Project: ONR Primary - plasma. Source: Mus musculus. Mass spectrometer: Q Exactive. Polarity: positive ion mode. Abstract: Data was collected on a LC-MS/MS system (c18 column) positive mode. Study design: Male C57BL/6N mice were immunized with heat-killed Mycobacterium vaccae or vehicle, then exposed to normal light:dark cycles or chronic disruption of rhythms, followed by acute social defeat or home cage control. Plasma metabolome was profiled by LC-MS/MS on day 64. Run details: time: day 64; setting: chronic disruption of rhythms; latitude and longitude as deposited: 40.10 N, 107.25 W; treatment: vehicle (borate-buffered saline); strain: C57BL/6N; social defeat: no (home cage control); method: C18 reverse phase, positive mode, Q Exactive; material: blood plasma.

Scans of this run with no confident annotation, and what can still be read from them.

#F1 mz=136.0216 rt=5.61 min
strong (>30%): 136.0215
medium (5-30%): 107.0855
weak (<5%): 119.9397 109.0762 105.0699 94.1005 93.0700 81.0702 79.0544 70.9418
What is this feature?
No annotation.

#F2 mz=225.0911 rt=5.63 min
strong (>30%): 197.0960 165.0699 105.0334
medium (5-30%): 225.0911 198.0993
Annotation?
Tentatively methyl 2-hydroxy-2,2-diphenylacetate, COC(=O)C(O)(c1ccccc1)c1ccccc1 (C15H14O3, [M+H-H2O]+). Estimated probability 0.69.
Peaks: m/z 105.0334 C7H5O+; m/z 165.0699 C13H9+ loss of C2H4O2; m/z 197.0960 C14H13O+ loss of CO; m/z 225.0911 C15H13O2+ precursor
Structure candidates for C15H14O3 [M+H-H2O]+, most likely first: methyl 2-hydroxy-2,2-diphenylacetate, COC(=O)C(O)(c1ccccc1)c1ccccc1, p=0.69; not listed, p=0.31

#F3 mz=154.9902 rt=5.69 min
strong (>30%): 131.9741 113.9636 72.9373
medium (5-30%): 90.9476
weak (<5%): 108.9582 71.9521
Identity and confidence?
Reads as inorganic or metal-containing ion. Estimated probability 0.80.

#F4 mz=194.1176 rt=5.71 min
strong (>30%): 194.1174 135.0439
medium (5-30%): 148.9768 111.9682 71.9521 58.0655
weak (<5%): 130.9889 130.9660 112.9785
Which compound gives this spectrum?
Likely formula C11H16NO2 ([M]+, ion C11H16NO2+). This scan alone may not settle the call. Estimated probability 0.76.
Peaks: m/z 58.0655 C3H8N+; m/z 135.0439 C8H7O2+ loss of C3H9N; m/z 194.1174 C11H16NO2+ precursor
Structure candidates for C11H16NO2 [M]+, most likely first: (4-carboxyphenyl)methyl-trimethylazanium, C[N+](C)(C)Cc1ccc(C(=O)O)cc1, p=0.43; (3-carboxyphenyl)methyl-trimethylazanium, C[N+](C)(C)Cc1cccc(C(=O)O)c1, p=0.03; not listed, p=0.54

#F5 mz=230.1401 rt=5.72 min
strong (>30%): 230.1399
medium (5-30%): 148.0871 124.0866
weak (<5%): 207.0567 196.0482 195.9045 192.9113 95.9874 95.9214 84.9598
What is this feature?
Low-mass fragments fit 148.0871 C8H10N3+, 124.0866 C6H10N3+.

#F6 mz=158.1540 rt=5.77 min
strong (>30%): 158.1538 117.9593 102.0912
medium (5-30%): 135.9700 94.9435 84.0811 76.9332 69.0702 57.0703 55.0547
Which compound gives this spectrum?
Ion formula probably C9H20NO+.

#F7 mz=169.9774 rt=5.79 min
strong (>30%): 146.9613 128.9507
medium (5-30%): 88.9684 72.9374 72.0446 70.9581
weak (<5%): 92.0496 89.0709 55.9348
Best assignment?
Reads as inorganic or metal-containing ion. Estimated probability 0.80.

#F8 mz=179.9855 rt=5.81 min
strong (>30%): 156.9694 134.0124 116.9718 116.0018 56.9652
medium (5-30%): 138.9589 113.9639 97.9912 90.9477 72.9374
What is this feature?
Reads as inorganic or metal-containing ion. Estimated probability 0.80.

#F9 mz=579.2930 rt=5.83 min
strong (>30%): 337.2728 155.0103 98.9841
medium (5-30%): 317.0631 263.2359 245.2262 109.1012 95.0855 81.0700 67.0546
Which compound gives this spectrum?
Ion formula probably C27H48O11P+. Class: Glycerophospholipids. Estimated probability 0.81.
Peaks: m/z 67.0546 C5H7+; m/z 81.0700 C6H9+; m/z 95.0855 C7H11+; m/z 98.9841 H4O4P+; m/z 109.1012 C8H13+; m/z 155.0103 C3H8O5P+; m/z 245.2262 C18H29+; m/z 263.2359 C18H31O+; m/z 317.0631 C9H18O10P+; m/z 337.2728 C21H37O3+

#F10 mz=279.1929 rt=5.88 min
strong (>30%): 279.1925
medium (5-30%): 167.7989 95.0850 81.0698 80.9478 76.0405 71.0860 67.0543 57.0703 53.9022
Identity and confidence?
Low-mass fragments fit 95.0850 C7H11+, 81.0698 C6H9+, 71.0860 C5H11+, 67.0543 C5H7+, 57.0703 C4H9+.

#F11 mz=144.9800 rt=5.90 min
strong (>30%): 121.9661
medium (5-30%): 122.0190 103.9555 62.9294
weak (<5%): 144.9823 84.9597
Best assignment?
Reads as inorganic or metal-containing ion. Estimated probability 0.80.

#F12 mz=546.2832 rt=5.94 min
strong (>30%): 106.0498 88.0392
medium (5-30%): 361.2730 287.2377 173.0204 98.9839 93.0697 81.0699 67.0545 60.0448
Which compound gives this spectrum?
Tentatively the lipid LPS 20:4 (C26H44NO9P, [M+H]+). Estimated probability 0.56.
Peaks: m/z 60.0448 C2H6NO+; m/z 67.0545 C5H7+; m/z 81.0699 C6H9+; m/z 88.0392 C3H6NO2+; m/z 93.0697 C7H9+; m/z 98.9839 H4O4P+; m/z 106.0498 C3H8NO3+; m/z 173.0204 C3H10O6P+; m/z 287.2377 C20H31O+; m/z 361.2730 C23H37O3+

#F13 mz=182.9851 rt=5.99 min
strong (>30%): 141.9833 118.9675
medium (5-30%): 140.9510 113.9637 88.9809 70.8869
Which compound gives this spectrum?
Reads as inorganic or metal-containing ion. Estimated probability 0.80.

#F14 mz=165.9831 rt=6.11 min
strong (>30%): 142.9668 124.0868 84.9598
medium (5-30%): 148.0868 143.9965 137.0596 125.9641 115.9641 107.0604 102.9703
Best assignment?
Reads as inorganic or metal-containing ion. Estimated probability 0.80.

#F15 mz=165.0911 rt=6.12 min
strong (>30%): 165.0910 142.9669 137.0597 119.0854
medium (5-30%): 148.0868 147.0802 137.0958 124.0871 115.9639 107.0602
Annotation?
Likely formula C10H12O2 ([M+H]+, ion C10H13O2+).

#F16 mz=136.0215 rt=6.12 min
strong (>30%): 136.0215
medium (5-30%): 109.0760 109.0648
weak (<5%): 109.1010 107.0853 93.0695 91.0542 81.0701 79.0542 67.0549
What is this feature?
Not annotated.

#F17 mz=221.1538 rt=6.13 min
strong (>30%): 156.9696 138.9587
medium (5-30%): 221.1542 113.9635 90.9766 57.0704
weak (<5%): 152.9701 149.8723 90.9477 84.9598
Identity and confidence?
Ion formula probably C14H21O2+. This ion alone may not settle the call. Much of the strong signal is not assigned to this ion.

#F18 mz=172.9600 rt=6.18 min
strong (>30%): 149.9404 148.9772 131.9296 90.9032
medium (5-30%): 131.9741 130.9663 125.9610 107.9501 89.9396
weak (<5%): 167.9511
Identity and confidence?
Reads as inorganic or metal-containing ion. Estimated probability 0.80.

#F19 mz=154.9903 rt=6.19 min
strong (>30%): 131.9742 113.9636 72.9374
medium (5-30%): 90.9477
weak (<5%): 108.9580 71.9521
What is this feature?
Reads as inorganic or metal-containing ion. Estimated probability 0.80.

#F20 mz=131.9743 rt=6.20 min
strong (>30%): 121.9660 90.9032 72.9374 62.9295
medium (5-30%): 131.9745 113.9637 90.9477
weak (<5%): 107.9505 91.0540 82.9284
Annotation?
Reads as inorganic or metal-containing ion. Estimated probability 0.80.

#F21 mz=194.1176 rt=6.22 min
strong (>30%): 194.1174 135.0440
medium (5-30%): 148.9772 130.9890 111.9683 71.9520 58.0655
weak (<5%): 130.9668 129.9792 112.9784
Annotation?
Likely formula C11H16NO2 ([M]+, ion C11H16NO2+). Estimated probability 0.81.
Peaks: m/z 58.0655 C3H8N+; m/z 135.0440 C8H7O2+ loss of C3H9N; m/z 194.1174 C11H16NO2+ precursor
Structure candidates for C11H16NO2 [M]+, most likely first: (4-carboxyphenyl)methyl-trimethylazanium, C[N+](C)(C)Cc1ccc(C(=O)O)cc1, p=0.48; (3-carboxyphenyl)methyl-trimethylazanium, C[N+](C)(C)Cc1cccc(C(=O)O)c1, p=0.03; not listed, p=0.49

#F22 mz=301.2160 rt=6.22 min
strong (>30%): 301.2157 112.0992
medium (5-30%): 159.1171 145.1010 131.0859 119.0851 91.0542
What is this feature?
Ion formula probably C20H29O2+. Estimated probability 0.89.
Peaks: m/z 91.0542 C7H7+; m/z 119.0851 C9H11+; m/z 131.0859 C10H11+; m/z 145.1010 C11H13+; m/z 159.1171 C12H15+; m/z 301.2157 C20H29O2+ precursor
Structure candidates for C20H28O2 [M+H]+, most likely first: C=C1C=CC(OC)=CCCCC2C1CCC1(C)C(=O)CCC21, p=0.11; not listed, p=0.89

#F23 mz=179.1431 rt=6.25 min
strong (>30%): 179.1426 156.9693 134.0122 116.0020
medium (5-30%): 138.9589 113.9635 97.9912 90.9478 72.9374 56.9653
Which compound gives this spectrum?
The ion is C12H19O+. Possibly formed in the source. Much of the strong signal is not assigned to this ion.

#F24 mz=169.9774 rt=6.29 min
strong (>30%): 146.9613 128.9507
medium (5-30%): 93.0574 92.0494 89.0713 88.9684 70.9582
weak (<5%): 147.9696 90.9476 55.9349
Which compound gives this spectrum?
Reads as inorganic or metal-containing ion. Estimated probability 0.80.

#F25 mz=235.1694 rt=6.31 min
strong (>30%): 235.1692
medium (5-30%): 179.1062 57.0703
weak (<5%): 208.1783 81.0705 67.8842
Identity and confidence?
[M+H]+ of C15H22O2, probably 3,5-Ditert-butyl-4-hydroxybenzaldehyde, CC(C)(C)c1cc(C=O)cc(C(C)(C)C)c1O. Estimated probability 0.87.
Peaks: m/z 57.0703 C4H9+ (*C(C)(C)C); m/z 81.0705 C6H9+; m/z 179.1062 C11H15O2+ (*c1cc(C=O)cc(C(C)(C)C)c1O); m/z 235.1692 C15H23O2+ precursor
Structure candidates for C15H22O2 [M+H]+, most likely first: 3,5-Ditert-butyl-4-hydroxybenzaldehyde, CC(C)(C)c1cc(C=O)cc(C(C)(C)C)c1O, p=0.87; 3,5-Di-tert-butylsalicylaldehyde, CC(C)(C)c1cc(C=O)c(O)c(C(C)(C)C)c1, p=0.06; not listed, p=0.07

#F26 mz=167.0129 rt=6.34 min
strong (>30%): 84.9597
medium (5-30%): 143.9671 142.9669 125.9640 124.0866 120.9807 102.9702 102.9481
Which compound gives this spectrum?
Reads as calcium adduct ion (CaC5H7N2O2+). Estimated probability 0.86.

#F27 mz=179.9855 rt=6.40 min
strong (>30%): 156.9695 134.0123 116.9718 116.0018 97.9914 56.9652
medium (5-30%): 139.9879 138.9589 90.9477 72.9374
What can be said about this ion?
Reads as inorganic or metal-containing ion. Estimated probability 0.80.

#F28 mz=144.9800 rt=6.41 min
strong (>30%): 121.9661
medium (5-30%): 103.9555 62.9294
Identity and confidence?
Reads as inorganic or metal-containing ion. This scan alone may not settle the call. Estimated probability 0.78.

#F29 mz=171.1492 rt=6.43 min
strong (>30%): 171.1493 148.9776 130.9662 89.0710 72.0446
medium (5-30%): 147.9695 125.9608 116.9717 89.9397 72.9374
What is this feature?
Ion formula probably C9H19N2O+.

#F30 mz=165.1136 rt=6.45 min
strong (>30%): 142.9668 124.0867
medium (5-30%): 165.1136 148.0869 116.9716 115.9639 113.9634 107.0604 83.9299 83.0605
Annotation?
Ion formula probably C8H13N4+. Much of the strong signal is not assigned to this ion.

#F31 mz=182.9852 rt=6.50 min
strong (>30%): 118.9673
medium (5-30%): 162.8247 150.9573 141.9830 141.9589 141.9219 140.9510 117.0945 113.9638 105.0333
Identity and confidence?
Reads as inorganic or metal-containing ion. Estimated probability 0.80.

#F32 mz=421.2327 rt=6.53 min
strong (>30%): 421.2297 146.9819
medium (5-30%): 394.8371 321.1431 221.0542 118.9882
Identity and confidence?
Formula candidates: C18H39NaO7P+ (77% of fragment height). The first would be C18H39O7P as [M+Na]+. If C18H39NaO7P+: main product ions: 321.1431 C12H27NaO6P+, 221.0542 C6H15NaO5P+, 146.9819 C2H5NaO4P+, 118.9882 C3H4O3P+.

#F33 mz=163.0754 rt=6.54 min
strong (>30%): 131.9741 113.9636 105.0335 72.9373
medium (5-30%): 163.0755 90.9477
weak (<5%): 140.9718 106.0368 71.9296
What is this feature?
The ion is C10H11O2+. Much of the strong signal is not assigned to this ion.

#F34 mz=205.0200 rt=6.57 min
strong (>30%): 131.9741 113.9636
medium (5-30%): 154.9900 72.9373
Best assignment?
Reads as inorganic or metal-containing ion. Estimated probability 0.80.
